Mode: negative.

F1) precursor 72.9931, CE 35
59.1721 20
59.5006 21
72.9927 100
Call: The ion is C2HO3-. Possibly formed in the source. Observed at 3.0 min.

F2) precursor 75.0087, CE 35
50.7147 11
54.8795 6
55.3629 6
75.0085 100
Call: The ion is C2H3O3-. A better scan would help confirm this. Observed at 2.9 min.

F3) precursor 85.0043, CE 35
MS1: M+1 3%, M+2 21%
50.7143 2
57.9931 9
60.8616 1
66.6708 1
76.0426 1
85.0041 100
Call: Likely formula C2H2N2O2 ([M-H]-, ion C2HN2O2-). A better scan would help confirm this. Observed at 2.9 min.
Chance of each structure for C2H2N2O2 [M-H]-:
43% 1-cyano-N-hydroxyformamide, N#CC(=O)NO
6% Furoxan, [O-][n+]1ccno1
51% none of these
Annotated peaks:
m/z 57.9931 CNO2- (HCN lost)
m/z 85.0041 C2HN2O2- precursor

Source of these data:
Organism or sample type: Homo sapiens
MS platform: Thermo Orbitrap Fusion Lumos Tribrid
Method: HILIC negative mode
Material: pre-infusion CD19 CAR-T cells
Clinical group: leukemia
Run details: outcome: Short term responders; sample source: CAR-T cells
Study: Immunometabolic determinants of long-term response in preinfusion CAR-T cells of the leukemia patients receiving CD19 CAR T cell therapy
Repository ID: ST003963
